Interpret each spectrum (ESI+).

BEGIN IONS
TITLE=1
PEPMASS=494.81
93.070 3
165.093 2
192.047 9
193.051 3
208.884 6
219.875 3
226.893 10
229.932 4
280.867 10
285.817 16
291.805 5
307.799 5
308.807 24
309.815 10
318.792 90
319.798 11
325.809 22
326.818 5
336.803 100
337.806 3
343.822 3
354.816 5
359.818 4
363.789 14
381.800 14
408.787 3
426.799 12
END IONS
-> Reads as inorganic or metal-containing ion. (p = 0.80). tR 10.1 min.

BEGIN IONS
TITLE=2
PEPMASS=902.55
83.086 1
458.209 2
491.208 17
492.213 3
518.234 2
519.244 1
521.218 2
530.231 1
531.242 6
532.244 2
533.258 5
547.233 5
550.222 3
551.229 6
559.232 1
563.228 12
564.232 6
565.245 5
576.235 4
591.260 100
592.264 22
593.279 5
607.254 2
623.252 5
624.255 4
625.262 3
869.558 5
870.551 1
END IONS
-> Ion formula probably C55H73N4O7+. What was isolated is the M+1 isotope of that ion. (p = 0.70). tR 10.1 min.

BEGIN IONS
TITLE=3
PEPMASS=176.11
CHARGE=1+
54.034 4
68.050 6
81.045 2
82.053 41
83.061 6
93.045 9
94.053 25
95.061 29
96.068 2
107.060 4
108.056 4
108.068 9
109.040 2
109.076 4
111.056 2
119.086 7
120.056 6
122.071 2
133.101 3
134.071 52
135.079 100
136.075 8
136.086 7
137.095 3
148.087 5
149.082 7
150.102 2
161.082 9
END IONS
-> No confident formula. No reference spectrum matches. tR 10.1 min.

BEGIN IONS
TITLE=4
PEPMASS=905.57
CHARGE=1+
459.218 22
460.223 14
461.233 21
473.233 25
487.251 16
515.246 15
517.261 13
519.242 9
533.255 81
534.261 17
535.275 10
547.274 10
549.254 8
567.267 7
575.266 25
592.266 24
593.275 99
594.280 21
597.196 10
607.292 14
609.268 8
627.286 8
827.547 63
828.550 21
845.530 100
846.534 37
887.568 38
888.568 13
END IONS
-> Ion formula probably C55H75N4O7+. What was isolated is the M+2 isotope of that ion. (p = 0.63). tR 10.1 min.

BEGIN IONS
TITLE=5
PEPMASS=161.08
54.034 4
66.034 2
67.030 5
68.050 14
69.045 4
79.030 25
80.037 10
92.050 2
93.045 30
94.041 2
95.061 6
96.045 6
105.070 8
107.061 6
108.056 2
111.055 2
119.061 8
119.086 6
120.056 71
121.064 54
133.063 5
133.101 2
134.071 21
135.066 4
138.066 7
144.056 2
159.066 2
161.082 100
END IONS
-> Low-mass fragments fit 107.061 C6H7N2+, 96.045 C5H6NO+, 95.061 C5H7N2+, 93.045 C5H5N2+, 79.030 C4H3N2+, 69.045 C3H5N2+, 68.050 C4H6N+, 67.030 C3H3N2+. No confident formula. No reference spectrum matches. tR 10.1 min.

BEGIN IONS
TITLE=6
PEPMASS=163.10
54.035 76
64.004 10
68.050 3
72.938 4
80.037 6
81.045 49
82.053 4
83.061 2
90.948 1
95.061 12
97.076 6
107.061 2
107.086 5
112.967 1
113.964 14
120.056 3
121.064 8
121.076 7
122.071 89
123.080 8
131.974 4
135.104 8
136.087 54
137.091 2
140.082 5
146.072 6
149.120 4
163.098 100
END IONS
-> Low-mass fragments fit 146.072 C8H8N3+, 121.076 C7H9N2+, 107.086 C8H11+, 95.061 C5H7N2+, 81.045 C4H5N2+. No confident formula. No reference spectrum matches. tR 10.2 min.

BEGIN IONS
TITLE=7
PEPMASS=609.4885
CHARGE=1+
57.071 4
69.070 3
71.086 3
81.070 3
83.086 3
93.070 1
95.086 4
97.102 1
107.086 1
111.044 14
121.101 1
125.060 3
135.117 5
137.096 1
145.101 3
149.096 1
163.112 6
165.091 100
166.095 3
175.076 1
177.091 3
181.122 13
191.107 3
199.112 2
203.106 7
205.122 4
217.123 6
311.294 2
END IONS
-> Low-mass fragments fit 163.112 C11H15O+, 111.044 C6H7O2+. No confident formula. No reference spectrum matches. tR 10.2 min.

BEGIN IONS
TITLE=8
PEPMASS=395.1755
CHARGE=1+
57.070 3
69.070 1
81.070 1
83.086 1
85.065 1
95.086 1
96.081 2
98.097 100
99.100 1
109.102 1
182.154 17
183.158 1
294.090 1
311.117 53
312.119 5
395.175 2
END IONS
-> Low-mass fragments fit 98.097 C6H12N+. No confident formula. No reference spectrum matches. tR 10.2 min.

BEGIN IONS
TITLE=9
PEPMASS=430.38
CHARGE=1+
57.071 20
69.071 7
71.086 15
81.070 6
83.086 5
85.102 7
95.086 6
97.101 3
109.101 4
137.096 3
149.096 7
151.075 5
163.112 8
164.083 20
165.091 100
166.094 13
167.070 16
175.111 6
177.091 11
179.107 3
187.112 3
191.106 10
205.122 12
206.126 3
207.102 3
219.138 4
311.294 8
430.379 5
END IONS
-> Low-mass fragments fit 163.112 C11H15O+, 149.096 C10H13O+, 95.086 C7H11+, 85.102 C6H13+, 83.086 C6H11+, 81.070 C6H9+, 71.086 C5H11+. No confident formula. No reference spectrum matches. tR 10.2 min.

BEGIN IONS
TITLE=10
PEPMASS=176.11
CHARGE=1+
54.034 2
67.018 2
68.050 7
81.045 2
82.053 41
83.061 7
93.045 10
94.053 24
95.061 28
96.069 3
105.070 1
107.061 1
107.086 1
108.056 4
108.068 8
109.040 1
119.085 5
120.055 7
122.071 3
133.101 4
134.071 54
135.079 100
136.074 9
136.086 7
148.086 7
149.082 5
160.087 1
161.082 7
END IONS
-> No confident formula. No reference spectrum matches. tR 10.2 min.

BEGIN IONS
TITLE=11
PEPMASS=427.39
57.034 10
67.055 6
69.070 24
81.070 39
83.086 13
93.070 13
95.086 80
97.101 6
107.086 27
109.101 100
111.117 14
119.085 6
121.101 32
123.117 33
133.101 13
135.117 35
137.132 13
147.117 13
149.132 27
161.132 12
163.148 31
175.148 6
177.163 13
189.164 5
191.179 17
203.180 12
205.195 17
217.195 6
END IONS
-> Low-mass fragments fit 163.148 C12H19+, 149.132 C11H17+, 147.117 C11H15+, 137.132 C10H17+, 133.101 C10H13+, 123.117 C9H15+, 119.085 C9H11+, 111.117 C8H15+, 109.101 C8H13+, 107.086 C8H11+, 97.101 C7H13+, 95.086 C7H11+, 93.070 C7H9+, 83.086 C6H11+, 81.070 C6H9+, 69.070 C5H9+, 67.055 C5H7+. No confident formula. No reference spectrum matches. tR 10.2 min.

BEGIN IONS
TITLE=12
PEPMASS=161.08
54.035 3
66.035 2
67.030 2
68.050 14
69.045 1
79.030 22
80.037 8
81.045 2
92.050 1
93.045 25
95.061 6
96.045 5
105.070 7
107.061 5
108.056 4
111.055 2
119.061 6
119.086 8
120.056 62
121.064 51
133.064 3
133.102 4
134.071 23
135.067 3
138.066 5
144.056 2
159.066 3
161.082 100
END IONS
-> Low-mass fragments fit 108.056 C5H6N3+, 107.061 C6H7N2+, 96.045 C5H6NO+, 95.061 C5H7N2+, 93.045 C5H5N2+, 79.030 C4H3N2+, 68.050 C4H6N+. No confident formula. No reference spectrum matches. tR 10.2 min.

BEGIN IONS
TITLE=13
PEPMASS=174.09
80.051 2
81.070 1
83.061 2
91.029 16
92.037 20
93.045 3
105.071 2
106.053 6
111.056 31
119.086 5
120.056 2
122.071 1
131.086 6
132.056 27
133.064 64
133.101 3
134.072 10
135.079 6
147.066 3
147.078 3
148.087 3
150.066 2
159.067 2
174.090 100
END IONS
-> Low-mass fragments fit 134.072 C7H8N3+, 132.056 C7H6N3+, 131.086 C10H11+, 119.086 C9H11+. No confident formula. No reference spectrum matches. tR 10.2 min.

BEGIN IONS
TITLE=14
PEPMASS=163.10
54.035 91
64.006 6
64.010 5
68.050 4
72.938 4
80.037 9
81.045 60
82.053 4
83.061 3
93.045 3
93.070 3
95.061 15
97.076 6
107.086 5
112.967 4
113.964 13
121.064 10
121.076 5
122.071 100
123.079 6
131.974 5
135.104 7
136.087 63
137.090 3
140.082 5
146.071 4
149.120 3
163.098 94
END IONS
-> Low-mass fragments fit 95.061 C5H7N2+, 81.045 C4H5N2+. No confident formula. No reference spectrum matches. tR 10.2 min.

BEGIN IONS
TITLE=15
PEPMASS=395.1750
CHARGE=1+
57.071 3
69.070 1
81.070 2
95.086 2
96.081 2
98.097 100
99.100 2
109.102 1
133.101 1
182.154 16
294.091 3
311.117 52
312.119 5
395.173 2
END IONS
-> Low-mass fragments fit 98.097 C6H12N+. No confident formula. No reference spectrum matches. tR 10.2 min.

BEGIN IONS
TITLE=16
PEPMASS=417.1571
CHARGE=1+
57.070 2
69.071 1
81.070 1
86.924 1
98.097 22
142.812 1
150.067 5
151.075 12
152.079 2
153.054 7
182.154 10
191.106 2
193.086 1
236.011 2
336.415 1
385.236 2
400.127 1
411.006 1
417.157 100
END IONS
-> Low-mass fragments fit 98.097 C6H12N+, 57.070 C4H9+. No confident formula. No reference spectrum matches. tR 10.2 min.

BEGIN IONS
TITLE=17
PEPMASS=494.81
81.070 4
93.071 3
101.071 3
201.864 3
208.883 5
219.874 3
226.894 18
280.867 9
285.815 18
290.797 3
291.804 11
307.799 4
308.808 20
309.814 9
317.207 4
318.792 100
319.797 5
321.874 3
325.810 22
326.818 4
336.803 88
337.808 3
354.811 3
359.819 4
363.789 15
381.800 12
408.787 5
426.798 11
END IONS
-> Reads as inorganic or metal-containing ion. (p = 0.80). tR 10.2 min.

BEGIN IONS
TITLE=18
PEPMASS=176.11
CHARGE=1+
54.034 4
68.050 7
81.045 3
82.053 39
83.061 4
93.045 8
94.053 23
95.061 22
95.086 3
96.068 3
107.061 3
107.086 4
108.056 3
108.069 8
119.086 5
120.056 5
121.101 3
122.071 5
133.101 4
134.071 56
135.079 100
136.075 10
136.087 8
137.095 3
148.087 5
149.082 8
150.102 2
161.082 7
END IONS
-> No confident formula. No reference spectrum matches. tR 10.2 min.

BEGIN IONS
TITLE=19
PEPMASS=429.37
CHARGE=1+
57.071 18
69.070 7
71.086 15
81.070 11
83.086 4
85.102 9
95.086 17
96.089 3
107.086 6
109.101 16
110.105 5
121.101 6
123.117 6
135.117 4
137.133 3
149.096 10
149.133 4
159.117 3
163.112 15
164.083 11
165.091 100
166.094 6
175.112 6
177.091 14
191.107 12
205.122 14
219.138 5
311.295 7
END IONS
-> Low-mass fragments fit 163.112 C11H15O+, 149.096 C10H13O+, 123.117 C9H15+, 109.101 C8H13+, 107.086 C8H11+, 95.086 C7H11+, 85.102 C6H13+, 81.070 C6H9+, 71.086 C5H11+, 69.070 C5H9+. No confident formula. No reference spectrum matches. tR 10.3 min.

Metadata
Organism or sample type: Euphorbiaceae
Mass spectrometer: Q-Exactive Plus
Preparation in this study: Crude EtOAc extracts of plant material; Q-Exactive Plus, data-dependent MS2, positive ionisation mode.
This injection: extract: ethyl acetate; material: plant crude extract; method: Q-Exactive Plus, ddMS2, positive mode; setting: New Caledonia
Title: New Caledonian Euphorbiaceae part1
